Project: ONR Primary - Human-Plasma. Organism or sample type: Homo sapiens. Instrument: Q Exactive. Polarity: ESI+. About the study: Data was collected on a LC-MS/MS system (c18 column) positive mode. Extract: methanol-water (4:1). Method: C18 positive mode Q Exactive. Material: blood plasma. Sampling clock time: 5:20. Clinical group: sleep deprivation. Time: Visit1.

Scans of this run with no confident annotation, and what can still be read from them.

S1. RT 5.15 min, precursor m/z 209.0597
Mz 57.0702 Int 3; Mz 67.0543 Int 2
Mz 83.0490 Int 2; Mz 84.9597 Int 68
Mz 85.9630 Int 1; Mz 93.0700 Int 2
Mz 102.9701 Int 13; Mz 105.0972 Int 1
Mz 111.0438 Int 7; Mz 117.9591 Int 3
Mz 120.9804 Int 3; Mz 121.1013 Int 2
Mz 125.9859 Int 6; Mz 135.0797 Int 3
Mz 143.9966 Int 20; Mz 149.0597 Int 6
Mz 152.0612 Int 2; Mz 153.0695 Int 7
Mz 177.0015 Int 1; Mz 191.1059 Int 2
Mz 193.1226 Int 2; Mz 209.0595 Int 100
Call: Likely calcium adduct ion: CaC8H13N2O2+.

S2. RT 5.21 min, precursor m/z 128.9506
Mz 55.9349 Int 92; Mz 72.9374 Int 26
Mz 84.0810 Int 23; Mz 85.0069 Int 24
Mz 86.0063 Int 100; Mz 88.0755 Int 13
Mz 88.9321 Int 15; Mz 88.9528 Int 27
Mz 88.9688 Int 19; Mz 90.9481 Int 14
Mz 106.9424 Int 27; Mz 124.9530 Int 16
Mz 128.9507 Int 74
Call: Likely inorganic or metal-containing ion.

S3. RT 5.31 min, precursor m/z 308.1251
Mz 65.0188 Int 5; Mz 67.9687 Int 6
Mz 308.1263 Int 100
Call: Ion formula C17H19NNaO3+; adduct and structure open. This ion alone may not settle the call.

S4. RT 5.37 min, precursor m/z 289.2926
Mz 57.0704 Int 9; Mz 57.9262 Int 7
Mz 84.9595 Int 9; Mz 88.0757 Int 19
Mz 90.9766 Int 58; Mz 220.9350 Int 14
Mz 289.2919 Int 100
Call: Small ions: 88.0757 C4H10NO+, 57.0704 C4H9+.

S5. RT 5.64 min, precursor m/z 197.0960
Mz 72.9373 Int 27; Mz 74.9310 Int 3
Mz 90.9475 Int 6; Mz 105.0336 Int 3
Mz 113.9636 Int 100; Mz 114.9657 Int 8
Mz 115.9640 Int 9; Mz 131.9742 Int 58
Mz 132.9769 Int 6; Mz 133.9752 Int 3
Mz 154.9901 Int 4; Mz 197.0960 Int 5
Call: Ion formula C14H13O+; adduct and structure open. May be an in-source fragment. Some main peaks are unassigned, so the spectrum may be mixed.

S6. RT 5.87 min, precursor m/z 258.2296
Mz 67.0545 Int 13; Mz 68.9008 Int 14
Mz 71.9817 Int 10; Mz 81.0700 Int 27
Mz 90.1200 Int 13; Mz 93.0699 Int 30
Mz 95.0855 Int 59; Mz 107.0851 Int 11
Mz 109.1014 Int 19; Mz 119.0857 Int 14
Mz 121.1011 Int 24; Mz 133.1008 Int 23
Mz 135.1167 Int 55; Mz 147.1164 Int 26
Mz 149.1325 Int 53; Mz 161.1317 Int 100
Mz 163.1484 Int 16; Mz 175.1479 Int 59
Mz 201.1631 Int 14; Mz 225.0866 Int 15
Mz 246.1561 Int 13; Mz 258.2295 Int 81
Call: Ion formula probably C19H29+. The selected precursor is its M+1 isotope peak.

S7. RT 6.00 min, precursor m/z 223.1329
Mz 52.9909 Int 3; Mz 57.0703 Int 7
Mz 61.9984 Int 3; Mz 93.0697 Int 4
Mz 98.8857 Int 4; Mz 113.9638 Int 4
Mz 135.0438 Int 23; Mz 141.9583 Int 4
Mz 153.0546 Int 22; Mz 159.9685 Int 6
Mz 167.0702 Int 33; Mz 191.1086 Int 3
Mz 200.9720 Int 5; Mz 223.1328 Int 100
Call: C13H19O3+; most likely C13H18O3 as [M+H]+. No structure assigned.

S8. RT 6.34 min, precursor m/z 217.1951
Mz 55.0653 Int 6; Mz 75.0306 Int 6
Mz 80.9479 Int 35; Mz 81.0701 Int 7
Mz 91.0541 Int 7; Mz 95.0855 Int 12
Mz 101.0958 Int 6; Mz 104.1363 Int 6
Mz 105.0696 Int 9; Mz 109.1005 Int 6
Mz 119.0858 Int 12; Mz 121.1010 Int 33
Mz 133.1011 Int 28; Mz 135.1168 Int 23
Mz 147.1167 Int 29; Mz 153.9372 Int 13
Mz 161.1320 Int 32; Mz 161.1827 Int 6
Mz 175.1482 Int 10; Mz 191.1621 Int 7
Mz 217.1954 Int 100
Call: Ion formula C16H25+; adduct and structure open.

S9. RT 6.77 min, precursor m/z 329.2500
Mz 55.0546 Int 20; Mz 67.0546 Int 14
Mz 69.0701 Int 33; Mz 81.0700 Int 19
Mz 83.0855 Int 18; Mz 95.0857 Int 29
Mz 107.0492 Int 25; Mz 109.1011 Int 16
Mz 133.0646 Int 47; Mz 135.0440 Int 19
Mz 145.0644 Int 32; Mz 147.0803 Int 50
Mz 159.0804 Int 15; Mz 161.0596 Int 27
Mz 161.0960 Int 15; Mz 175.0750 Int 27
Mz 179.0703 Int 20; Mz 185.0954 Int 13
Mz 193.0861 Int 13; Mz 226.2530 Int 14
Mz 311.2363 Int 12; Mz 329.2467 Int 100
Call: Ion formula probably C22H33O2+.

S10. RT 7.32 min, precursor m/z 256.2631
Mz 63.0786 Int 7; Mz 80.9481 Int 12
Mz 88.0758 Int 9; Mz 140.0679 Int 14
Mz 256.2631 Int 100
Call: Ion formula probably C16H34NO+.

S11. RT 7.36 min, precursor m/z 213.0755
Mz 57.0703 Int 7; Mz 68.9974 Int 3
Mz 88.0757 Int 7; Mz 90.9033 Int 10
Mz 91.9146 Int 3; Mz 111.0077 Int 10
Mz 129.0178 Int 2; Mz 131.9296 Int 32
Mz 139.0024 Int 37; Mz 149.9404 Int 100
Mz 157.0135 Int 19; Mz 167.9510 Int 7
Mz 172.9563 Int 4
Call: Ion formula probably C10H13O5+. This spectrum alone may not be enough to confirm it. Some main peaks are unassigned, so the spectrum may be mixed.

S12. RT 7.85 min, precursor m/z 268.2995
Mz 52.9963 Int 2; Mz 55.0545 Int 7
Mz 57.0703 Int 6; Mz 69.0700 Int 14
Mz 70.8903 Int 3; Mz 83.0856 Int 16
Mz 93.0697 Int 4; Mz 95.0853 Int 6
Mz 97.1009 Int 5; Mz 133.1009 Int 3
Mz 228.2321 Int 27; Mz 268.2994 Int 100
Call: Ion formula C18H38N+; adduct and structure open.

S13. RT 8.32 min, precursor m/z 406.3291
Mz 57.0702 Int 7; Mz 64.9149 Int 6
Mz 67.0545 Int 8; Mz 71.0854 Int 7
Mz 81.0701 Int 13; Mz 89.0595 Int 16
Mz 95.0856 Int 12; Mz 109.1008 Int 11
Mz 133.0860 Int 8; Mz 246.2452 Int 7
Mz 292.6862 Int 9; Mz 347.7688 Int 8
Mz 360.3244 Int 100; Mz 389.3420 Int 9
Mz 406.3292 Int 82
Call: Ion formula probably C23H45NNaO3+. A better scan would help confirm this.
Candidates for C23H45NO3 [M+Na]+, with the chance of each: 11-(dodecanoylamino)undecanoic acid, CCCCCCCCCCCC(=O)NCCCCCCCCCCC(=O)O 5%; Serinolamide A, CCCCCCCCCCCCCC=CCCC(=O)N(C)C(CO)COC 3%; something else 92%

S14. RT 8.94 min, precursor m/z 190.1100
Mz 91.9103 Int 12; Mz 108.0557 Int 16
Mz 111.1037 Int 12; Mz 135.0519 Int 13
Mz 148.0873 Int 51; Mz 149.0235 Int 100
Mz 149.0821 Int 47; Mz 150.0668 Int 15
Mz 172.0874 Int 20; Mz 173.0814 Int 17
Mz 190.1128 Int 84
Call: Small ions: 149.0821 C7H9N4+, 108.0557 C5H6N3+.

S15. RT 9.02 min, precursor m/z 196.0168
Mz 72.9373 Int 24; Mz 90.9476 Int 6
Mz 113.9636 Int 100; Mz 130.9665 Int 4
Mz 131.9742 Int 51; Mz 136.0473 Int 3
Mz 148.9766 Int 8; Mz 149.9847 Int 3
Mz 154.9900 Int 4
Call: Likely inorganic or metal-containing ion.
